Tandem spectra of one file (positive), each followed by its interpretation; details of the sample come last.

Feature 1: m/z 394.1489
83.0490 61 C5H7O+
135.0439 45 C8H7O2+
139.0387 214 C7H7O3+
203.1063 999 C13H15O2+ (C6H9NO6 lost)
204.1097 94
247.0958 108 C14H15O4+ (C5H9NO4 lost)
Interpretation: Best ion formula, uncertain: C19H24NO8+. tR 3.9 min.

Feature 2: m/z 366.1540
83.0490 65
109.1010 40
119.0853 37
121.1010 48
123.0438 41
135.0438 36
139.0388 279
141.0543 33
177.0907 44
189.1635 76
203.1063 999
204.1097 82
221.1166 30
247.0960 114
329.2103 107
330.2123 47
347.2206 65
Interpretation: Tentative formulas, best first: C18H24NO7+ (score 0.47, explains 77%). By mass alone: 139.0388 C7H7O3+, 83.0490 C5H7O+. tR 3.9 min.

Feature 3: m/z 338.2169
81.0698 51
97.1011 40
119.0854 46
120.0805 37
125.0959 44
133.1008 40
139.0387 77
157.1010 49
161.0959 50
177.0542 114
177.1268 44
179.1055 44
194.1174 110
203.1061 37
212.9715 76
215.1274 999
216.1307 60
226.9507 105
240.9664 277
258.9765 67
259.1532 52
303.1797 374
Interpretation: Neutral losses: H2O + NH3 to 303.1797. By mass alone: 81.0698 C6H9+. tR 3.9 min.

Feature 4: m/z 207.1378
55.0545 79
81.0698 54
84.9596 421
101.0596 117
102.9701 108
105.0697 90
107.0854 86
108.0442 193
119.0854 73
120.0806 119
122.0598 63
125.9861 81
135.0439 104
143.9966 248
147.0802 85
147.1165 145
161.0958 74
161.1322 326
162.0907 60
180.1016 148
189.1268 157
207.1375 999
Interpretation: Neutral losses: H2O to 189.1268, CH2O2 to 161.1322, C2H6O to 161.0958, C2H4O2 to 147.1165. By mass alone: 161.1322 C12H17+, 147.1165 C11H15+, 119.0854 C9H11+, 107.0854 C8H11+, 105.0697 C8H9+, 101.0596 C5H9O2+, 81.0698 C6H9+, 55.0545 C4H7+. tR 4.0 min.

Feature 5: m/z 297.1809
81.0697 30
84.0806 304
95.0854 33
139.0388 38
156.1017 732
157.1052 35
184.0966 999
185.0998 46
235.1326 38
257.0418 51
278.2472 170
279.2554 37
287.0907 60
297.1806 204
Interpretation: Tentative formulas, best first: C15H25N2O4+ (score 0.09, explains 66%). By mass alone: 156.1017 C8H14NO2+, 84.0806 C5H10N+. Possible markers: 84.0806 (lysine or pipecolate immonium). tR 4.0 min.

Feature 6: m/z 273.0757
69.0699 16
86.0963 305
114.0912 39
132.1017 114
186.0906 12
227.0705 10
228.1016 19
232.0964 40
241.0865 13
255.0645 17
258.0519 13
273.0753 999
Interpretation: By mass alone: 132.1017 C6H14NO2+, 114.0912 C6H12NO+, 86.0963 C5H12N+, 69.0699 C5H9+. Possible markers: 86.0963 (leucine or isoleucine immonium). tR 4.0 min.

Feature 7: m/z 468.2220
79.0541 204 C6H7+
91.0541 185 C7H7+
93.0697 245 C7H9+
95.0490 489 C6H7O+
95.0854 216 C7H11+
99.0439 195 C5H7O2+
105.0697 456 C8H9+
119.0490 686 C8H7O+
121.0282 838 C7H5O2+
121.0645 203 C8H9O+
123.0437 157 C7H7O2+
123.0802 309 C8H11O+
133.0645 376 C9H9O+
135.0438 191 C8H7O2+
137.0597 216 C8H9O2+
139.0386 244 C7H7O3+
149.0596 267 C9H9O2+
153.0544 346 C8H9O3+
161.0595 813 C10H9O2+
177.0544 999 C10H9O3+
179.0701 286 C10H11O3+
468.2212 176 C23H34NO9+ precursor
Interpretation: Best ion formula, uncertain: C23H34NO9+. tR 4.0 min.

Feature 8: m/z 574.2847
81.0698 146 C6H9+
84.0807 125 C5H10N+
99.0439 153 C5H7O2+
102.0912 112 C5H12NO+
115.0388 125 C5H7O3+
123.1166 462 C9H15+
145.0493 54 C6H9O4+
159.0649 907 C7H11O4+
160.0681 35
176.0921 44 C7H14NO4+
216.1227 999 C10H18NO4+
217.1262 44
242.1382 43 C12H20NO4+
320.1324 33
360.1645 648 C16H26NO8+
361.1681 55
378.1617 31
386.1803 33
574.2869 390 C27H44NO12+ precursor
Interpretation: Best ion formula, uncertain: C27H44NO12+. tR 4.0 min.

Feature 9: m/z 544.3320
83.0854 52 C6H11+
89.0595 165 C4H9O2+
133.0857 91 C6H13O3+
183.1015 56 C10H15O3+
201.1118 999 C10H17O4+
202.1152 56
245.1379 160 C12H21O5+
289.1640 128 C14H25O6+
333.1900 50
509.2947 77 C24H45O11+ (H2O + NH3 lost)
Interpretation: Tentatively O=C(CCCCCCC(=O)OCCOCCOCCOCCO)OCCOCCOCCOCCO (C24H46O12, [M+NH4]+). Class: Fatty Acyls. tR 4.0 min.
Possible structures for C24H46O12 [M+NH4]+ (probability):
  O=C(CCCCCCC(=O)OCCOCCOCCOCCO)OCCOCCOCCOCCO 62%
  other 38%

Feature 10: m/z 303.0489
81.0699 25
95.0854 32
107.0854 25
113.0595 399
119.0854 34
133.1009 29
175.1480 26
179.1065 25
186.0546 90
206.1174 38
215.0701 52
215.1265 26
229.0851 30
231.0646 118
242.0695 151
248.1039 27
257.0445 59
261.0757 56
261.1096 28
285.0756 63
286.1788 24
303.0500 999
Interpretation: Best ion formula, uncertain: C15H11O7+. tR 4.1 min.

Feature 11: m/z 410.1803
69.0334 61 C4H5O+
79.0541 91 C6H7+
83.0490 100 C5H7O+
93.0334 67 C6H5O+
93.0697 63 C7H9+
95.0490 88 C6H7O+
97.0647 58 C6H9O+
99.0439 109 C5H7O2+
107.0490 54 C7H7O+
107.0854 109 C8H11+
111.0438 58 C6H7O2+
117.0696 63 C9H9+
121.0282 114 C7H5O2+
125.0958 64 C8H13O+
135.0802 147 C9H11O+
139.0388 60 C7H7O3+
163.0750 299 C10H11O2+
179.0699 57 C10H11O3+
181.0855 100 C10H13O3+
215.1273 999 C11H19O4+ (C9H9NO4 lost)
216.1312 154
259.1535 77 C13H23O5+ (C7H5NO3 lost)
Interpretation: Likely formula C20H24O8 ([M+NH4]+, ion C20H28NO8+). tR 4.1 min.
Possible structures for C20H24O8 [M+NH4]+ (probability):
  Vermiculine, CC(=O)CC1CCC(=O)C=CC(=O)OC(CC(C)=O)CCC(=O)C=CC(=O)O1 28%
  Vermiculinic acid, CC(=O)C=CCCC(=O)C=CC(=O)OC(CCC(=O)C=CC(=O)O)CC(C)=O 9%
  other 63%

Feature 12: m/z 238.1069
55.0544 88 C4H7+ (C8H9NO4 lost)
83.0490 54 C5H7O+ (C7H9NO3 lost)
101.0595 142 C5H9O2+ (C7H7NO2 lost)
138.0547 999 C7H8NO2+ (C5H8O2 lost)
139.0582 39
150.0910 119 C9H12NO+ (C3H4O3 lost)
153.0906 52 C9H13O2+ (C3H3NO2 lost)
178.0858 154 C10H12NO2+ (C2H4O2 lost)
181.0855 33
198.1121 559
238.1068 666 C12H16NO4+ precursor
Interpretation: Likely formula C12H16NO4 ([M]+, ion C12H16NO4+). tR 4.1 min.
Possible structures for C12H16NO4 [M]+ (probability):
  COC(=O)c1ccc[n+](CCCCC(=O)O)c1 (in silico) 12%
  other 88%

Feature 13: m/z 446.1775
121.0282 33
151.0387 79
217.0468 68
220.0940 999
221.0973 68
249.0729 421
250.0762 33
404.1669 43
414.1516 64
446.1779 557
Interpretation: Tentative formulas, best first: C21H29NNaO8+ (score 0.19, explains 91%). tR 4.1 min.

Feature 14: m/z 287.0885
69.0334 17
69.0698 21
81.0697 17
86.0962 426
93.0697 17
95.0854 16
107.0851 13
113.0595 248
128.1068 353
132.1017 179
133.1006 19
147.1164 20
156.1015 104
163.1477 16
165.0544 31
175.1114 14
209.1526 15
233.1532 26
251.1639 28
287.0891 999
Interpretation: By mass alone: 156.1015 C8H14NO2+, 132.1017 C6H14NO2+, 128.1068 C7H14NO+, 113.0595 C6H9O2+, 86.0962 C5H12N+. Possible markers: 86.0962 (leucine or isoleucine immonium). tR 4.1 min.

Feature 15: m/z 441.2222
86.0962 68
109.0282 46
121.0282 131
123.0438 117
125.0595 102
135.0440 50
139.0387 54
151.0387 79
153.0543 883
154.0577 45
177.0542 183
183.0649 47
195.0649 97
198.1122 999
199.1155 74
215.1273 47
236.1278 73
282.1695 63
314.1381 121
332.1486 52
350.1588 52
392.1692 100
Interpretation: Tentative formulas, best first: C21H33N2O8+ (score 0.66, explains 96%). Assuming C21H33N2O8+: assigned ions: 392.1692 C20H26NO7+, 350.1588 C18H24NO6+, 332.1486 C18H22NO5+, 314.1381 C18H20NO4+, 282.1695 C15H24NO4+, 236.1278 C13H18NO3+, 215.1273 C11H19O4+, 198.1122 C10H16NO3+, 195.0649 C10H11O4+, 183.0649 C9H11O4+, 177.0542 C10H9O3+, 153.0543 C8H9O3+, 151.0387 C8H7O3+, 139.0387 C7H7O3+, 135.0440 C8H7O2+, 125.0595 C7H9O2+, 123.0438 C7H7O2+, 121.0282 C7H5O2+, 109.0282 C6H5O2+, 86.0962 C5H12N+. tR 4.1 min.

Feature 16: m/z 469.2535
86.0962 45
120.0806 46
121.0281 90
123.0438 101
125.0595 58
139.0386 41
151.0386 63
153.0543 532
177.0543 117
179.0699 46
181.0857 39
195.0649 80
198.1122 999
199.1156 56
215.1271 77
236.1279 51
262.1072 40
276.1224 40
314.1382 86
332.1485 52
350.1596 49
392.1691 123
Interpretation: Tentative formulas, best first: C23H37N2O8+ (score 0.52, explains 88%). Assuming C23H37N2O8+: fragment formulas: 392.1691 C20H26NO7+, 350.1596 C18H24NO6+, 262.1072 C14H16NO4+, 236.1279 C13H18NO3+, 215.1271 C11H19O4+, 198.1122 C10H16NO3+, 195.0649 C10H11O4+, 179.0699 C10H11O3+, 177.0543 C10H9O3+, 153.0543 C8H9O3+, 151.0386 C8H7O3+, 139.0386 C7H7O3+, 125.0595 C7H9O2+, 123.0438 C7H7O2+, 121.0281 C7H5O2+, 120.0806 C8H10N+, 86.0962 C5H12N+. tR 4.1 min.

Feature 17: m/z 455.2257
215.1273 20
216.1308 17 C7H19N3NaO3+
250.1519 12
292.1266 13
306.1417 26 C13H21N3NaO4+ (C9H11NO lost)
313.1629 123 C15H22N4NaO2+ (C7H10O3 lost)
314.1663 13
321.1890 54 C14H26N4NaO3+ (C8H6O2 lost)
331.1733 167 C15H24N4NaO3+ (C7H8O2 lost)
332.1762 19
349.1839 386 C15H26N4NaO4+ (C7H6O lost)
350.1868 41
455.2256 999 C22H32N4NaO5+ precursor
Interpretation: Tentatively CC(C)CC1NC(=O)C(C)N(C)C(=O)CNC(=O)C(C(O)c2ccccc2)N(C)C1=O or a related isomer (C22H32N4O5, [M+Na]+). tR 4.2 min.
Possible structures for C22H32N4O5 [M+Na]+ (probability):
  CC(C)CC1NC(=O)C(C)N(C)C(=O)CNC(=O)C(C(O)c2ccccc2)N(C)C1=O 52%
  other 48%

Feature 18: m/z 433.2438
58.0653 999 C3H8N+
86.0963 121 C5H12N+
115.0864 157 C5H11N2O+
129.0656 84 C5H9N2O2+
132.0806 119 C9H10N+
134.0962 129 C9H12N+
141.0656 153 C6H9N2O2+
143.0812 160 C6H11N2O2+
160.0754 977 C10H10NO+
169.0604 260 C7H9N2O3+
171.1488 231 C9H19N2O+
199.1438 272 C10H19N2O2+
210.1596 129 C11H20N3O+
214.1183 561 C9H16N3O3+
217.0967 192 C12H13N2O2+
224.1388 139 C11H18N3O2+
238.1545 407 C12H20N3O2+ (C10H13NO3 lost)
302.1495 149 C16H20N3O3+ (C6H13NO2 lost)
312.1702 149 C18H22N3O2+ (C4H11NO3 lost)
320.1598 92 C16H22N3O4+ (C6H11NO lost)
327.2023 168 C15H27N4O4+ (C7H6O lost)
415.2332 292 C22H31N4O4+ (H2O lost)
Interpretation: Tentatively CC(C)CC1NC(=O)C(C)N(C)C(=O)CNC(=O)C(C(O)c2ccccc2)N(C)C1=O or a related isomer (C22H32N4O5, [M+H]+). Class: Carboxylic acids and derivatives. tR 4.2 min.
Possible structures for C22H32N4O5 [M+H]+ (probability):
  CC(C)CC1NC(=O)C(C)N(C)C(=O)CNC(=O)C(C(O)c2ccccc2)N(C)C1=O 66%
  other 34%

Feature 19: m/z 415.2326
58.0653 958 C3H8N+
86.0962 134 C5H12N+
115.0864 132 C5H11N2O+
132.0806 174 C9H10N+
134.0963 166 C9H12N+
141.0656 526 C6H9N2O2+
143.0811 72 C6H11N2O2+
160.0754 999 C10H10NO+
161.0789 64
169.0605 706 C7H9N2O3+
171.1488 215 C9H19N2O+
189.1021 134 C11H13N2O+
199.1437 136 C10H19N2O2+
210.1597 143 C11H20N3O+
217.0968 353 C12H13N2O2+ (C10H18N2O2 lost)
238.1545 336 C12H20N3O2+ (C10H11NO2 lost)
256.1805 179 C16H22N3+ (C6H9NO4 lost)
302.1496 234 C16H20N3O3+ (C6H11NO lost)
312.1700 513 C18H22N3O2+ (C4H9NO2 lost)
330.1806 112 C18H24N3O3+ (C4H7NO lost)
358.2119 95 C20H28N3O3+ (C2H3NO lost)
415.2348 441 C22H31N4O4+ precursor
Interpretation: Tentatively Tentoxin, CC(C)CC1NC(=O)C(C)N(C)C(=O)CNC(=O)C(=Cc2ccccc2)N(C)C1=O or a related isomer (C22H30N4O4, [M+H]+). Class: Carboxylic acids and derivatives. tR 4.2 min.
Possible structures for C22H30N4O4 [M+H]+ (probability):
  Tentoxin, CC(C)CC1NC(=O)C(C)N(C)C(=O)CNC(=O)C(=Cc2ccccc2)N(C)C1=O 67%
  other 33%

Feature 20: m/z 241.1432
71.0491 125 C4H7O+ (C9H14O3 lost)
95.0854 98 C7H11+ (C6H10O4 lost)
97.0647 141 C6H9O+ (C7H12O3 lost)
99.0439 737 C5H7O2+ (C8H14O2 lost)
107.0854 156 C8H11+ (C5H10O4 lost)
109.0646 148 C7H9O+ (C6H12O3 lost)
121.1011 99
123.0802 141 C8H11O+ (C5H10O3 lost)
135.0803 134 C9H11O+ (C4H10O3 lost)
137.0596 198 C8H9O2+ (C5H12O2 lost)
163.1115 126 C11H15O+ (C2H6O3 lost)
165.0907 341 C10H13O2+ (C3H8O2 lost)
175.1114 171 C12H15O+ (CH6O3 lost)
187.1114 97 C13H15O+ (3 H2O lost)
193.1219 111 C12H17O2+ (CH4O2 lost)
198.0781 113
198.1122 259
199.1156 999
200.1176 221
205.1221 159 C13H17O2+ (2 H2O lost)
223.1324 599 C13H19O3+ (H2O lost)
241.1430 92 C13H21O4+ precursor
Interpretation: Likely formula C13H20O4 ([M+H]+, ion C13H21O4+). tR 4.2 min.

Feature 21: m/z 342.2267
81.0698 171 C6H9+
86.0599 999 C4H8NO+
95.0854 260 C7H11+
119.0854 90 C9H11+
120.0806 94 C8H10N+
121.1010 92
151.1479 142 C11H19+ (C7H13NO5 lost)
161.1321 215 C12H17+ (C6H15NO5 lost)
164.1067 125 C10H14NO+ (C8H18O4 lost)
175.1478 229 C13H19+ (C5H13NO5 lost)
179.1427 198 C12H19O+ (C6H13NO4 lost)
188.0679 299
196.0941 365
203.1425 139
221.1533 189 C14H21O2+ (C4H11NO3 lost)
239.1636 168 C14H23O3+ (C4H9NO2 lost)
260.2004 185 C17H26NO+ (CH6O4 lost)
278.0496 166
288.1953 280 C18H26NO2+ (3 H2O lost)
306.2056 479 C18H28NO3+ (2 H2O lost)
324.2162 110 C18H30NO4+ (H2O lost)
324.2534 131
Interpretation: Likely formula C18H31NO5 ([M+H]+, ion C18H32NO5+). tR 4.2 min.

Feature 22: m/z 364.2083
81.0698 38 C6H9+
95.0489 40 C6H7O+
95.0854 31 C7H11+
107.0855 36 C8H11+
109.1012 44 C8H13+
119.0854 35 C9H11+
121.1010 49
123.0440 39 C7H7O2+
133.1011 28 C10H13+
141.0546 36 C7H9O3+
145.1011 40 C11H13+
147.1164 50 C11H15+
187.1480 35 C14H19+ (C4H12NNaO5 lost)
221.1155 27
232.0968 41
319.0606 26
320.2189 95 C17H31NNaO3+ (CO2 lost)
327.1954 29
333.0751 43
345.2056 35
347.0552 28
364.2092 999 C18H31NNaO5+ precursor
Interpretation: Best ion formula, uncertain: C18H31NNaO5+. Another ion of the same compound would help confirm this. tR 4.2 min.

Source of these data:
Sample origin: Alternaria
Instrument: Q Exactive
Preparation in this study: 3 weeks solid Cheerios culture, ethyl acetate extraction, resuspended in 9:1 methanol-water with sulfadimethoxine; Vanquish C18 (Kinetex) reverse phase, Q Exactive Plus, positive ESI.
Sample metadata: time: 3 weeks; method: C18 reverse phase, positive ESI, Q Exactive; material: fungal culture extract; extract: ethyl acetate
Project: Chemical and Genetic Fungal Diversity
Keywords: LCMS, ALTERNARIA
